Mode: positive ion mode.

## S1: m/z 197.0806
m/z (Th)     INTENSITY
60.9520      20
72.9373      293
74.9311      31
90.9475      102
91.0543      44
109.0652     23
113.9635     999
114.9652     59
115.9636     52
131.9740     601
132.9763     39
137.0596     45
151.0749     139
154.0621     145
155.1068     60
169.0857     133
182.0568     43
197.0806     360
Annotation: Ion C10H13O4+, likely [M+H]+ of C10H12O4; structure open. Some main peaks are unassigned, so the spectrum may be mixed. RT 197 s.

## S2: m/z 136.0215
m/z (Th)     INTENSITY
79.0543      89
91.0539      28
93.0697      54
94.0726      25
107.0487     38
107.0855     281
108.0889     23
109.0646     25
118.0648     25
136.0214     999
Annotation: Best ion formula, uncertain: C7H6NS+. RT 194 s.

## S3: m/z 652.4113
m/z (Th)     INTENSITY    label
63.9628      11
87.0440      151          C4H7O2+
89.0597      999          C4H9O2+ (piece *CCOCCO)
89.9920      11
96.1073      12
103.9621     10
107.0702     16
131.0702     45           C6H11O3+
133.0858     556          C6H13O3+ (piece *CCOCCOCCO)
150.9765     12
177.1122     136          C8H17O4+ (piece *CCOCCOCCOCCO)
Annotation: Likely HO-PEG14-OH, OCCOCCOCCOCCOCCOCCOCCOCCOCCOCCOCCOCCOCCOCCO (C28H58O15, [M+NH4]+). RT 186 s.
Chance of each structure for C28H58O15 [M+NH4]+: HO-PEG14-OH, OCCOCCOCCOCCOCCOCCOCCOCCOCCOCCOCCOCCOCCOCCO 86% | something else 14%

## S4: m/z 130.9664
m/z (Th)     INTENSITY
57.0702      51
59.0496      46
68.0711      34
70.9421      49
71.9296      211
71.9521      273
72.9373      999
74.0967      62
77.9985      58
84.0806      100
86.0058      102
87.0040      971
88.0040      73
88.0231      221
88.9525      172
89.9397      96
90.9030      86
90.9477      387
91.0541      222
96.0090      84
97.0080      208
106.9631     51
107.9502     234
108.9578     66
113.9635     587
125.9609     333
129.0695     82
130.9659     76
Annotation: Likely inorganic or metal-containing ion. RT 176 s.

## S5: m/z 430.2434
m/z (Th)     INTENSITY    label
81.0699      84           C6H9+
84.0807      83           C5H10N+ tetrahydropyridinium (piperidine type)
99.0436      59           C5H7O2+
102.0912     88           C5H12NO+
115.0389     138          C5H7O3+ (piece *C(=O)CCC(=O)OC)
123.1166     248          C9H15+
159.0650     306          C7H11O4+ (piece *CCOC(=O)CCC(=O)OC)
176.0916     40           C7H14NO4+
216.1229     999          C10H18NO4+
217.1255     36
242.1383     39
430.2434     164          precursor
Annotation: Likely COC(=O)CCC(=O)OCCN1C(C)(C)CC(OC(=O)CCC(=O)OC)CC1(C)C (C21H35NO8, [M+H]+). Likely class: Carboxylic acids and derivatives. RT 186 s.
Chance of each structure for C21H35NO8 [M+H]+: COC(=O)CCC(=O)OCCN1C(C)(C)CC(OC(=O)CCC(=O)OC)CC1(C)C 78% | something else 22%

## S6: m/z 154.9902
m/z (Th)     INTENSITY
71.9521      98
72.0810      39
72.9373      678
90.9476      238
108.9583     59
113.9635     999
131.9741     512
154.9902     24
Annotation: Likely inorganic or metal-containing ion. RT 205 s.

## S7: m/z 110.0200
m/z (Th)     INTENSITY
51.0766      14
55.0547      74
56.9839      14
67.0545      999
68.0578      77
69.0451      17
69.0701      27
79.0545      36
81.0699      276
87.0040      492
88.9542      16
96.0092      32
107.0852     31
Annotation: No confident match or formula. RT 190 s.

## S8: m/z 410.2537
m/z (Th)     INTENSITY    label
54.3964      57
60.5647      51
89.4054      64
112.5047     73
246.1852     706          C16H24NO+ (loss of C6H12O5)
254.2058     90
410.2534     999          precursor
Annotation: Best ion formula, uncertain: C22H36NO6+. A better scan would help confirm this. RT 193 s.

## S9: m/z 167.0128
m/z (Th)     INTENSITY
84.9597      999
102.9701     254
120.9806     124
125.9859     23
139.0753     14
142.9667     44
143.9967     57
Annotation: Likely inorganic or metal-containing ion. RT 193 s.

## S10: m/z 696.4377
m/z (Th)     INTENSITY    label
51.0436      19
73.0292      20
87.0440      138          C4H7O2+
89.0596      999          C4H9O2+ (piece *CCOCCO)
93.9246      22
93.9316      22
133.0857     475          C6H13O3+ (piece *CCOCCOCCO)
177.1120     127          C8H17O4+ (piece *CCOCCOCCOCCO)
300.1844     23
Annotation: Likely HO-PEG15-OH, OCCOCCOCCOCCOCCOCCOCCOCCOCCOCCOCCOCCOCCOCCOCCO (C30H62O16, [M+NH4]+). Likely class: Organooxygen compounds. RT 190 s.
Chance of each structure for C30H62O16 [M+NH4]+: HO-PEG15-OH, OCCOCCOCCOCCOCCOCCOCCOCCOCCOCCOCCOCCOCCOCCOCCO 89% | something else 11%

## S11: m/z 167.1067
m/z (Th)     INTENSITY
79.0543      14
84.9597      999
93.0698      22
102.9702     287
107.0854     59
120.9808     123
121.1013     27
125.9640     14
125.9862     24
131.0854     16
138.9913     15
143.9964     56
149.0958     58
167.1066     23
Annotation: Best ion formula, uncertain: C10H15O2+. Some main peaks are unassigned, so the spectrum may be mixed. RT 176 s.

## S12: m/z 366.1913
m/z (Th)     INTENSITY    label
69.0336      112          C4H5O+
80.9471      56
108.0393     54
214.7587     59
220.1329     699          C13H18NO2+ (loss of C6H10O4)
325.2727     65
366.1919     999          precursor
Annotation: Best ion formula, uncertain: C19H28NO6+. A better scan would help confirm this. RT 178 s.

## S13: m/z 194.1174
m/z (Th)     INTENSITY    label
58.0655      182          C3H8N+ (loss of C8H8O2)
59.0734      7
71.9521      188
107.0487     36           C7H7O+ (loss of C4H9NO)
111.9680     41
112.9781     51
129.9786     35
130.9890     80
135.0439     673          C8H7O2+ (loss of C3H9N)
136.0474     14
149.0595     8
194.1173     999          precursor
Annotation: Ion C11H16NO2+, likely [M]+ of C11H16NO2; structure open. RT 188 s.
Chance of each structure for C11H16NO2 [M]+: (4-carboxyphenyl)methyl-trimethylazanium, C[N+](C)(C)Cc1ccc(C(=O)O)cc1 48% | (3-carboxyphenyl)methyl-trimethylazanium, C[N+](C)(C)Cc1cccc(C(=O)O)c1 3% | something else 49%

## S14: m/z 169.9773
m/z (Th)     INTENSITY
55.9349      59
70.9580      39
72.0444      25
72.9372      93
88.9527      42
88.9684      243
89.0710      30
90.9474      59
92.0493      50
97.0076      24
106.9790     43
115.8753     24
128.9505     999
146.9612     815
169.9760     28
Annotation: Likely inorganic or metal-containing ion. RT 200 s.

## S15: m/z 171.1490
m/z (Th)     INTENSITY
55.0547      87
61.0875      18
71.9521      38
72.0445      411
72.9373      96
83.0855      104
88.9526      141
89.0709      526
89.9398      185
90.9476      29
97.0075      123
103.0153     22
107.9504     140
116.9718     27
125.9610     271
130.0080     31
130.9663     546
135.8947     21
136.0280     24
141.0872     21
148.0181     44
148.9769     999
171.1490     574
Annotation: Best ion formula, uncertain: C9H19N2O+. Some main peaks are unassigned, so the spectrum may be mixed. RT 181 s.

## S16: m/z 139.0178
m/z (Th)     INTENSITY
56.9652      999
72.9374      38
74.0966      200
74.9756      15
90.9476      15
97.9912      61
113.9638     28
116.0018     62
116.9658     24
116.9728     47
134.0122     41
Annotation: Likely inorganic or metal-containing ion. RT 208 s.

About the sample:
Sample origin: Homo sapiens
MS platform: Q Exactive
Sample metadata: method: C18 positive mode Q Exactive; material: blood plasma; sampling clock time: 23:15; time: Visit1; extract: methanol-water (4:1); clinical group: sleep deprivation
Dataset: ONR Primary - Human-Plasma
MassIVE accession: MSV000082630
